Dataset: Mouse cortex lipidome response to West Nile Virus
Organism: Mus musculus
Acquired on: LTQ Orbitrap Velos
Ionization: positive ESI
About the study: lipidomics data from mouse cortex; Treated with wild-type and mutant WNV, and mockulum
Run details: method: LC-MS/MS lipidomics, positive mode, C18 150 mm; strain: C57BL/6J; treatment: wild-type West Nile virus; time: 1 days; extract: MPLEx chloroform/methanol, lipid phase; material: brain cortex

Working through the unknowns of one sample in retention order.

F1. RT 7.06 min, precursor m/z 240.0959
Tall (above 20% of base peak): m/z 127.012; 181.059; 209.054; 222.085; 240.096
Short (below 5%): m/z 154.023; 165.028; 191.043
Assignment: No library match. No formula scored well. Neutral losses: H2O to 222.085, CH5N to 209.054.

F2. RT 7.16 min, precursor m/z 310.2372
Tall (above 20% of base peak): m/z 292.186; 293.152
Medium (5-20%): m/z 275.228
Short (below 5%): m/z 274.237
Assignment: Ion formula C18H32NO3+; adduct and structure open. A better scan would help confirm this. Much of the strong signal is not assigned to this ion.

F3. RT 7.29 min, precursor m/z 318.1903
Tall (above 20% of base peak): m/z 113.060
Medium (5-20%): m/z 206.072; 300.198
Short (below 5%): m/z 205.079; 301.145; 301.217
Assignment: Tentative composition C15H28NO6+. A better scan would help confirm this.
Annotated peaks: m/z 113.060 C6H9O2+

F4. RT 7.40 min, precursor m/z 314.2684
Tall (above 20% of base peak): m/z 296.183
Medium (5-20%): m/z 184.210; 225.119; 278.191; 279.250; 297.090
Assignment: Ion formula C18H36NO3+; adduct and structure open. A better scan would help confirm this. Much of the strong signal is not assigned to this ion.

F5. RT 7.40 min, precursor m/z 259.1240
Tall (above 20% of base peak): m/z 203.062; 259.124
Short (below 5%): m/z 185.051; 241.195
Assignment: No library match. Formula candidates: C17H20Cl+ 0.79. Neutral losses: C4H8 to 203.062.

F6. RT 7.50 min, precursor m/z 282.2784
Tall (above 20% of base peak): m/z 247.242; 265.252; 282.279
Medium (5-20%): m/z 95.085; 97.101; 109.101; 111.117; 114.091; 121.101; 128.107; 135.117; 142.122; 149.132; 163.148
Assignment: Tentatively the lipid FA 18:1 amide (C18H35NO, [M+H]+).
Annotated peaks: m/z 282.279 C18H36NO+ precursor; m/z 265.252 C18H33O+; m/z 247.242 C18H31+; m/z 149.132 C11H17+; m/z 142.122 C8H16NO+; m/z 135.117 C10H15+; m/z 128.107 C7H14NO+; m/z 121.101 C9H13+; m/z 114.091 C6H12NO+; m/z 111.117 C8H15+; m/z 109.101 C8H13+; m/z 97.101 C7H13+; m/z 95.085 C7H11+

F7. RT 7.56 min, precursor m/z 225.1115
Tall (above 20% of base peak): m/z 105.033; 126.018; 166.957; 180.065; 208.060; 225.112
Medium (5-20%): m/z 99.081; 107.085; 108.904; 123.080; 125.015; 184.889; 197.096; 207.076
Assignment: Tentative composition C12H17O4+. The call may need more than this one scan.

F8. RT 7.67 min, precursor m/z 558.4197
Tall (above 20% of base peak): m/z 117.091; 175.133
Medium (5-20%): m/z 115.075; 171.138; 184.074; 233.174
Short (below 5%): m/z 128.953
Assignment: [M+NH4]+ of C27H56O10; best candidate, uncertain: PPG (9), CC(O)COC(C)COC(C)COC(C)COC(C)COC(C)COC(C)COC(C)COC(C)CO. Likely class: Organooxygen compounds.
Structure candidates for C27H56O10 [M+NH4]+, most likely first: PPG (9), CC(O)COC(C)COC(C)COC(C)COC(C)COC(C)COC(C)COC(C)COC(C)CO 0.65; something else 0.35
Annotated peaks: m/z 233.174 C12H25O4+; m/z 175.133 C9H19O3+; m/z 171.138 C10H19O2+; m/z 117.091 C6H13O2+; m/z 115.075 C6H11O2+

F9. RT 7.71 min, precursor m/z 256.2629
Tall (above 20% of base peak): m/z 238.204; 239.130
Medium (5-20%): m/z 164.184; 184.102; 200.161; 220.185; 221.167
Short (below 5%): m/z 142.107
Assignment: Tentative composition C16H34NO+. A better scan would help confirm this. Much of the strong signal is not assigned to this ion.

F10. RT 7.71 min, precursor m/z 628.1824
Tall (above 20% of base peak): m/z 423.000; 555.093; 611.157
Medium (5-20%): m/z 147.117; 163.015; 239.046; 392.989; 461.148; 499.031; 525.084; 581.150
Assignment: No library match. Formula candidates: C25H35NNaO16+ 0.28; C20H39NO19P+ 0.20. Neutral losses: NH3 to 611.157. Low-mass fragments fit 147.117 C11H15+.

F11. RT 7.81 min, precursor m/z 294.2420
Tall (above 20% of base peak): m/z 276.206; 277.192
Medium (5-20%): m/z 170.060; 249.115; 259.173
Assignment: Tentative composition C18H32NO2+. A better scan would help confirm this. Much of the strong signal is not assigned to this ion.

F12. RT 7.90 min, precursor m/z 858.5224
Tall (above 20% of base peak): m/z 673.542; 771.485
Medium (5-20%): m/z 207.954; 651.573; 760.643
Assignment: C46H78NNaO10P+; most likely C46H78NO10P as [M+Na]+. No structure assigned. Likely class: Glycerophospholipids. A better scan would help confirm this.
Annotated peaks: m/z 651.573 C44H75O3+

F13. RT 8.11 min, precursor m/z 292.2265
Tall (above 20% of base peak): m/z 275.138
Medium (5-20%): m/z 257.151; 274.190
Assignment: Tentative composition C18H30NO2+. A better scan would help confirm this. Much of the strong signal is not assigned to this ion.

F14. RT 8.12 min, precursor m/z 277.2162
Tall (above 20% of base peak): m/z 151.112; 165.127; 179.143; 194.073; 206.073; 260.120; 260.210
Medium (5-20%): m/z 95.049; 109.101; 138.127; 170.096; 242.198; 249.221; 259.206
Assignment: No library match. No formula scored well. Neutral losses: H2O to 259.206, CO to 249.221. Low-mass fragments fit 165.127 C11H17O+, 151.112 C10H15O+, 109.101 C8H13+, 95.049 C6H7O+.

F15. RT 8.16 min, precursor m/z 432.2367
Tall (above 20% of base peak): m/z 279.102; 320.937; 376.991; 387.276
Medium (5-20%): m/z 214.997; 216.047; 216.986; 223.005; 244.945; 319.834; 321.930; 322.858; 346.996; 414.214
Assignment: Tentative composition C24H34NO6+. A better scan would help confirm this. Much of the strong signal is not assigned to this ion.

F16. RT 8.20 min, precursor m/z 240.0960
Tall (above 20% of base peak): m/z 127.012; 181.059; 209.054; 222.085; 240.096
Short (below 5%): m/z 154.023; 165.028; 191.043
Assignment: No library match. No formula scored well. Neutral losses: H2O to 222.085, CH5N to 209.054.

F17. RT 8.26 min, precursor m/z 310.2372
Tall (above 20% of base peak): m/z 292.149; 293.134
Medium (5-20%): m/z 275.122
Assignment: Ion formula C18H32NO3+; adduct and structure open. A better scan would help confirm this. Much of the strong signal is not assigned to this ion.

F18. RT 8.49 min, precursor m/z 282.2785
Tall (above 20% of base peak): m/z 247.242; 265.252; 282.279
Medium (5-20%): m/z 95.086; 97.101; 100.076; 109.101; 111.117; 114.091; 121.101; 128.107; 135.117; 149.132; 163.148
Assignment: Tentatively the lipid FA 18:1 amide (C18H35NO, [M+H]+).
Annotated peaks: m/z 282.279 C18H36NO+ precursor; m/z 265.252 C18H33O+; m/z 247.242 C18H31+; m/z 149.132 C11H17+; m/z 135.117 C10H15+; m/z 128.107 C7H14NO+; m/z 121.101 C9H13+; m/z 114.091 C6H12NO+; m/z 111.117 C8H15+; m/z 109.101 C8H13+; m/z 100.076 C5H10NO+; m/z 97.101 C7H13+; m/z 95.086 C7H11+

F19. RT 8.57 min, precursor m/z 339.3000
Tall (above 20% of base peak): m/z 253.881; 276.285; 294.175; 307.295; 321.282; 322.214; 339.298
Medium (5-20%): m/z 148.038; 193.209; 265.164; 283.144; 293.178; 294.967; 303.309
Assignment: Tentative composition C20H39N2O2+. A better scan would help confirm this. Much of the strong signal is not assigned to this ion.

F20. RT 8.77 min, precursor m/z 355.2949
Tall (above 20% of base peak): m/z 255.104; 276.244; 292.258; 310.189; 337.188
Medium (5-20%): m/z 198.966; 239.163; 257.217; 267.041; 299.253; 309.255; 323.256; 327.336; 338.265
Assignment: Likely siloxane background ion. A better scan would help confirm this.

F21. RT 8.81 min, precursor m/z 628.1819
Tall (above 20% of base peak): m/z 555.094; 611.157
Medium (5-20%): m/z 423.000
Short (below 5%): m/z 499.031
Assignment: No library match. Formula candidates: C22H34N3O18+ 0.47; C25H35NNaO16+ 0.34; C20H39NO19P+ 0.09. Neutral losses: NH3 to 611.157.

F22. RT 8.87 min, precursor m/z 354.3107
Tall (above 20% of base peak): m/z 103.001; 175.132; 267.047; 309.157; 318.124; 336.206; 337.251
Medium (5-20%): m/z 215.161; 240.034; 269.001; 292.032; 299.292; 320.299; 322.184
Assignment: Likely siloxane background ion. A better scan would help confirm this.

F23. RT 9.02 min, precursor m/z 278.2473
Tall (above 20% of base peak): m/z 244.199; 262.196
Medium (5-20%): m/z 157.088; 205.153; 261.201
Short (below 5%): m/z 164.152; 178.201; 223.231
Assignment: Ion formula C18H32NO+; adduct and structure open. A better scan would help confirm this. Much of the strong signal is not assigned to this ion.

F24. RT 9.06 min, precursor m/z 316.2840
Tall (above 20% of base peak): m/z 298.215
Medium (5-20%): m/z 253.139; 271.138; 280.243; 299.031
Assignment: Tentative composition C18H38NO3+. Much of the strong signal is not assigned to this ion.

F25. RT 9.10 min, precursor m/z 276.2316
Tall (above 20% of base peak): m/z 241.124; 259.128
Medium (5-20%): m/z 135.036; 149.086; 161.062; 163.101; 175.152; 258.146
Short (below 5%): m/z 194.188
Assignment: Ion formula C18H30NO+; adduct and structure open. A better scan would help confirm this. Much of the strong signal is not assigned to this ion.

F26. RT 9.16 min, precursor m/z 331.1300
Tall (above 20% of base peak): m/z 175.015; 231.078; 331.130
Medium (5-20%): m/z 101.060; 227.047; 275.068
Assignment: Tentative composition C15H24O6P+.
Structure candidates for C15H23O6P [M+H]+, most likely first: CCCCOP(=O)(OCC1(CO)COC1)Oc1ccccc1 (in silico) 0.15; something else 0.85
Annotated peaks: m/z 331.130 C15H24O6P+ precursor; m/z 275.068 C11H16O6P+; m/z 231.078 C10H16O4P+; m/z 227.047 C10H12O4P+; m/z 175.015 C6H8O4P+; m/z 101.060 C5H9O2+

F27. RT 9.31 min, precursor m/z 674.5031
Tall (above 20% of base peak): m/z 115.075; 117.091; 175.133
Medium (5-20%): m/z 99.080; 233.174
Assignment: [M+NH4]+ of C33H68O12; best candidate, uncertain: PPG (11), CC(O)COC(C)COC(C)COC(C)COC(C)COC(C)COC(C)COC(C)COC(C)COC(C)COC(C)CO. Likely class: Organooxygen compounds.
Structure candidates for C33H68O12 [M+NH4]+, most likely first: PPG (11), CC(O)COC(C)COC(C)COC(C)COC(C)COC(C)COC(C)COC(C)COC(C)COC(C)COC(C)CO 0.70; something else 0.30
Annotated peaks: m/z 233.174 C12H25O4+; m/z 175.133 C9H19O3+; m/z 117.091 C6H13O2+; m/z 115.075 C6H11O2+; m/z 99.080 C6H11O+

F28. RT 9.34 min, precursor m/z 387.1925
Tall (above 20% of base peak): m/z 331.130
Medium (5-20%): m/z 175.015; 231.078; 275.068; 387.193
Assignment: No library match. Formula candidates: C19H32O6P+ 0.20. Neutral losses: C4H8 to 331.130.

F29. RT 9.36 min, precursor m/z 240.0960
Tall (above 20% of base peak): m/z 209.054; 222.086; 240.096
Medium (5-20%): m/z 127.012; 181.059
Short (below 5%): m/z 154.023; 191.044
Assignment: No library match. No formula scored well. Neutral losses: H2O to 222.086, CH5N to 209.054.
